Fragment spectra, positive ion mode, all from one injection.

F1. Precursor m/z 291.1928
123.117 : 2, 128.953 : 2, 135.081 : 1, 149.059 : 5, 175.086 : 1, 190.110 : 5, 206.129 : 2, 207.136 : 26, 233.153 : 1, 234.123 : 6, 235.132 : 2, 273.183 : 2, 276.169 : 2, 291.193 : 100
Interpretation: Tentative composition C18H27O3+. This spectrum alone may not be enough to confirm it. Eluted at 10.5 min.

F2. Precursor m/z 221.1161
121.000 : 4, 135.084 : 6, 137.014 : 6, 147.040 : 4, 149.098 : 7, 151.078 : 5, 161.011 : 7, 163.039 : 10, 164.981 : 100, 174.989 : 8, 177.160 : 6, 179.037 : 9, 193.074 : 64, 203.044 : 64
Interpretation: Composition C13H17O3+; not identified further. This scan alone may not settle the call. Much of the strong signal is not assigned to this ion. Eluted at 10.1 min.

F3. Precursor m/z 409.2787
109.101 : 4 C8H13+, 114.050 : 4, 125.119 : 5, 128.953 : 9, 140.107 : 100 C8H14NO+, 149.060 : 6 C9H9O2+, 179.103 : 6 C6H15N2O4+, 198.144 : 4, 223.095 : 4 C12H15O4+, 349.231 : 9
Interpretation: Tentative composition C21H37N4O4+. Another ion of the same compound would help confirm this. Eluted at 10.1 min.

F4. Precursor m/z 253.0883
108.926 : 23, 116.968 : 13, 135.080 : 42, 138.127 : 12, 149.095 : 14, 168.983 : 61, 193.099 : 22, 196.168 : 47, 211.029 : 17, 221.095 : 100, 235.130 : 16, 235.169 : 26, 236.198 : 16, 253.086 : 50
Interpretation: Small ions: 135.080 C9H11O+. Eluted at 12.0 min.

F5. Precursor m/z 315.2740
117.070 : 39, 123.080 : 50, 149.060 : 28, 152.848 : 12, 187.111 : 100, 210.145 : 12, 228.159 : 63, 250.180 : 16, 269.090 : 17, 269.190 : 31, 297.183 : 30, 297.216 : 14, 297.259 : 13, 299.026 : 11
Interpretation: No annotation. Eluted at 9.3 min.

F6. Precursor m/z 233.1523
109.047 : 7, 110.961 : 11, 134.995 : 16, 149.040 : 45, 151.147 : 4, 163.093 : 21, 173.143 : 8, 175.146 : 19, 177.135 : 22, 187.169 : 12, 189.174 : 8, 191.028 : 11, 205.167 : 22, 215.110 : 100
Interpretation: Composition C15H21O2+; not identified further. This scan alone may not settle the call. Much of the strong signal is not assigned to this ion. Eluted at 11.8 min.

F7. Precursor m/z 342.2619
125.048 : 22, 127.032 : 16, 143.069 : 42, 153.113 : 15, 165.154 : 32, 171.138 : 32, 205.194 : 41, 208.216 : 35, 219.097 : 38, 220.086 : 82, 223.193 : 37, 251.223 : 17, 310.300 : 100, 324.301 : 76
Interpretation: Tentative composition C19H36NO4+. Much of the strong signal is not assigned to this ion. Eluted at 12.0 min.

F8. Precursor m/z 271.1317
121.028 : 5 C7H5O2+, 128.953 : 1, 149.059 : 52 C9H9O2+ (*C(=O)c1ccc(OCC)cc1), 243.101 : 3 C15H15O3+, 271.132 : 100 C17H19O3+ precursor
Interpretation: [M+H]+ of C17H18O3, probably bis(4-ethoxyphenyl)methanone, CCOc1ccc(C(=O)c2ccc(OCC)cc2)cc1. Class: Benzene and substituted derivatives. Eluted at 11.1 min.
Chance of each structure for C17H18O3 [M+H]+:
bis(4-ethoxyphenyl)methanone, CCOc1ccc(C(=O)c2ccc(OCC)cc2)cc1: 0.75
bis(3-ethyl-4-hydroxyphenyl)methanone, CCc1cc(C(=O)c2ccc(O)c(CC)c2)ccc1O: 0.03
not listed: 0.22

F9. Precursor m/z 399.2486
98.984 : 16 H4O4P+, 101.096 : 17 C6H13O+ (*CCOCCCC), 111.043 : 2, 125.000 : 7 C2H6O4P+, 128.953 : 6, 143.010 : 24 C2H8O5P+, 147.069 : 3, 199.073 : 61 C6H16O5P+, 299.161 : 4 C12H28O6P+ (*OP(=O)(OCCOCCCC)OCCOCCCC), 399.244 : 100
Interpretation: [M+H]+ of C18H39O7P, probably Tri(butoxyethyl)phosphate, CCCCOCCOP(=O)(OCCOCCCC)OCCOCCCC. Class: Organic phosphoric acids and derivatives. Eluted at 11.5 min.
Chance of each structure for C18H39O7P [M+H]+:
Tri(butoxyethyl)phosphate, CCCCOCCOP(=O)(OCCOCCCC)OCCOCCCC: 0.89
not listed: 0.11

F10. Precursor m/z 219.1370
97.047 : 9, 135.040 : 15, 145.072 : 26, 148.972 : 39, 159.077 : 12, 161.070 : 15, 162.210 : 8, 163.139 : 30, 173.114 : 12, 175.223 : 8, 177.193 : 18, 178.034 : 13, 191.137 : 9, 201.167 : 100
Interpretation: Composition C14H19O2+; not identified further. This scan alone may not settle the call. Much of the strong signal is not assigned to this ion. Eluted at 11.7 min.

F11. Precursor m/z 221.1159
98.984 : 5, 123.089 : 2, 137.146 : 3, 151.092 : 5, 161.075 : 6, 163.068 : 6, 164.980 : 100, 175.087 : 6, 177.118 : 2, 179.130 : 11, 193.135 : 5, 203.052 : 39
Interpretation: Composition C13H17O3+; not identified further. This scan alone may not settle the call. Much of the strong signal is not assigned to this ion. Eluted at 12.1 min.

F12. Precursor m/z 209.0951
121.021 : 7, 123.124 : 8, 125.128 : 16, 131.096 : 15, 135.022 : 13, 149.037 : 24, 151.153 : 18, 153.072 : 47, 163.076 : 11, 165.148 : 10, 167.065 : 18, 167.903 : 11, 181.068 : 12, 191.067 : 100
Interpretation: Composition C15H13O+; not identified further. This scan alone may not settle the call. Much of the strong signal is not assigned to this ion. Eluted at 11.2 min.

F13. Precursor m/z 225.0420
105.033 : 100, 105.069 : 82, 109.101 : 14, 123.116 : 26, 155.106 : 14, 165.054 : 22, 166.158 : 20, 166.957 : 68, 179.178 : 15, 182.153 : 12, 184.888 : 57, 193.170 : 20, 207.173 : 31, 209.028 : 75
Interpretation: Small ions: 105.069 C8H9+. Eluted at 11.4 min.

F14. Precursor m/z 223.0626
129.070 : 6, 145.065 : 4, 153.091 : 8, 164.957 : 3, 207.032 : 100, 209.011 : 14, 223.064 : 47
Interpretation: Likely siloxane background ion. Eluted at 11.3 min.

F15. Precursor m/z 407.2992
128.954 : 4, 149.060 : 5 C9H9O2+, 222.123 : 6 C11H16N3O2+, 223.125 : 5, 305.168 : 11, 306.180 : 21 C16H24N3O3+, 307.184 : 64, 321.227 : 4 C17H29N4O2+, 322.178 : 7, 323.155 : 9, 323.183 : 12, 349.070 : 8, 376.256 : 7, 390.274 : 100 C22H36N3O3+
Interpretation: Tentative composition C22H39N4O3+. Eluted at 9.4 min.

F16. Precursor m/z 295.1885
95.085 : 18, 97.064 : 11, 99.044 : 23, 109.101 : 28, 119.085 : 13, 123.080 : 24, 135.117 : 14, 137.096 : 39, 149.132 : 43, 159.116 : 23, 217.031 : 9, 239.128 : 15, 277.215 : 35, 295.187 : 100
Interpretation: Mass differences fit C4H8 to 239.128, C6H10O4 to 149.132. Small ions: 159.116 C12H15+, 149.132 C11H17+, 137.096 C9H13O+, 135.117 C10H15+, 119.085 C9H11+, 109.101 C8H13+, 95.085 C7H11+. Eluted at 9.4 min.

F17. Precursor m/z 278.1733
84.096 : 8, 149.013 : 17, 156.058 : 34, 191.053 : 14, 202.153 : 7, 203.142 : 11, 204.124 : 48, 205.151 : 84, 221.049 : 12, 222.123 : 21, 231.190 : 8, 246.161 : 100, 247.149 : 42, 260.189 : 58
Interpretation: Tentative composition C16H24NO3+. Much of the strong signal is not assigned to this ion. Eluted at 9.9 min.

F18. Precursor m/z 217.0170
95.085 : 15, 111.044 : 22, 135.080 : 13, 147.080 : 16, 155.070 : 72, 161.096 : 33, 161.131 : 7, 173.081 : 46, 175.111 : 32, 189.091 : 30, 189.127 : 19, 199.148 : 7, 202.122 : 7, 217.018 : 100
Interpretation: Unknown. Eluted at 12.1 min.

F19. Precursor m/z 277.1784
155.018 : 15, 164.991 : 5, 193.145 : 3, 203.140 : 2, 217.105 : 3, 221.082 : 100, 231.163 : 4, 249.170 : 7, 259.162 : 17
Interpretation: Composition C17H25O3+; not identified further. This scan alone may not settle the call. Much of the strong signal is not assigned to this ion. Eluted at 10.1 min.

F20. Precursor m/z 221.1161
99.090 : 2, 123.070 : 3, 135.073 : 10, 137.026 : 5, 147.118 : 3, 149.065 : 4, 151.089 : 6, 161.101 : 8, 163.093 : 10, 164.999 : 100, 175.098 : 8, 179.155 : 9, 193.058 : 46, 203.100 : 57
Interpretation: Composition C13H17O3+; not identified further. This scan alone may not settle the call. Much of the strong signal is not assigned to this ion. Eluted at 11.0 min.

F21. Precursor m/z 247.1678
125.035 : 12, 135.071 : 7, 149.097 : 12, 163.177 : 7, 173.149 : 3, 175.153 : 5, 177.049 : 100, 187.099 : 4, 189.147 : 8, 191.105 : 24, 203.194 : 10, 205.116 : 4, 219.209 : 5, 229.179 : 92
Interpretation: Composition C16H23O2+; not identified further. This scan alone may not settle the call. Much of the strong signal is not assigned to this ion. Eluted at 12.1 min.

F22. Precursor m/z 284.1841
95.085 : 39 C7H11+, 109.101 : 40 C8H13+, 113.060 : 26 C6H9O2+, 127.075 : 23 C7H11O2+, 137.133 : 27 C10H17+, 152.107 : 24 C9H14NO+, 165.164 : 26 C12H21+, 248.245 : 40, 249.248 : 23, 252.195 : 29, 266.211 : 47, 266.256 : 45, 267.259 : 24, 284.186 : 100 C15H26NO4+ precursor
Interpretation: Tentative composition C15H26NO4+. Eluted at 11.2 min.

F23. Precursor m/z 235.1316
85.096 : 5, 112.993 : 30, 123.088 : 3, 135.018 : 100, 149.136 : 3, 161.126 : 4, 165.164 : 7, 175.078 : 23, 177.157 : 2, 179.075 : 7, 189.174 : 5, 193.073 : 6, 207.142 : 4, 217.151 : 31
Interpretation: Composition C14H19O3+; not identified further. This scan alone may not settle the call. Much of the strong signal is not assigned to this ion. Eluted at 11.4 min.

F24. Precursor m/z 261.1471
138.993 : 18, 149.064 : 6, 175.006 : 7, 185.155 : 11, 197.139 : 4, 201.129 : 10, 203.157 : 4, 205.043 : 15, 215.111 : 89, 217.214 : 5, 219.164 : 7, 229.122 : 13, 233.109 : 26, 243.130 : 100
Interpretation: Composition C16H21O3+; not identified further. This scan alone may not settle the call. Much of the strong signal is not assigned to this ion. Eluted at 9.6 min.

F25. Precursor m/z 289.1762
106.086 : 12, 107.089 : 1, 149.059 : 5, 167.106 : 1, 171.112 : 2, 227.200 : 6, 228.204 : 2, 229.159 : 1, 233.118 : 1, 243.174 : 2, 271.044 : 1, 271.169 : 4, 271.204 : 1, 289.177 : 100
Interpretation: Small ions: 171.112 C8H15N2O2+, 106.086 C4H12NO2+. Eluted at 10.0 min.

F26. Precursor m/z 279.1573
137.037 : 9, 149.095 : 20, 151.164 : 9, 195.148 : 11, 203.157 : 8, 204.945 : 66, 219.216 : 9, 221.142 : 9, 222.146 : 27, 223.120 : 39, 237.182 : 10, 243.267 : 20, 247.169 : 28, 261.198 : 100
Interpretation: Tentative composition C16H23O4+. Much of the strong signal is not assigned to this ion. Eluted at 10.9 min.

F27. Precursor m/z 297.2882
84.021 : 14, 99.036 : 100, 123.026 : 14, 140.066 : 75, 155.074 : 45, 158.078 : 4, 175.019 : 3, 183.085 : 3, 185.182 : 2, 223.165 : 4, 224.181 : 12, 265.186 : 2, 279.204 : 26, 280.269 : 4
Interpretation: Composition C18H37N2O+; not identified further. This scan alone may not settle the call. Much of the strong signal is not assigned to this ion. Eluted at 9.4 min.

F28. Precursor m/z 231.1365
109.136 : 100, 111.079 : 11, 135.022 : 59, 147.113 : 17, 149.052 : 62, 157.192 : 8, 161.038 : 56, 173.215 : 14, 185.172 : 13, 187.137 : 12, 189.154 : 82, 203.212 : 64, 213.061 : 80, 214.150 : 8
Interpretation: Composition C15H19O2+; not identified further. This scan alone may not settle the call. Much of the strong signal is not assigned to this ion. Eluted at 11.0 min.

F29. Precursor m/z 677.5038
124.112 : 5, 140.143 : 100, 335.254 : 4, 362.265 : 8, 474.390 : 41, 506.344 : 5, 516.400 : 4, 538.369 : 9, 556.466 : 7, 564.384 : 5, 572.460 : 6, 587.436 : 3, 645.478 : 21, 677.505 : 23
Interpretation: Mass differences fit CH4O to 645.478. Small ions: 140.143 C9H18N+. Candidate ion formulas, none certain: C37H70N2NaO7+ 0.09. Eluted at 11.1 min.

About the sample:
Species: Homo sapiens
MS platform: LTQ Orbitrap Velos
Method: lipidomics, positive mode
Material: Calu-3 2B4 cells
Time: 0 hours
Treatment: MERS-CoV delta35 mutant infection
Title: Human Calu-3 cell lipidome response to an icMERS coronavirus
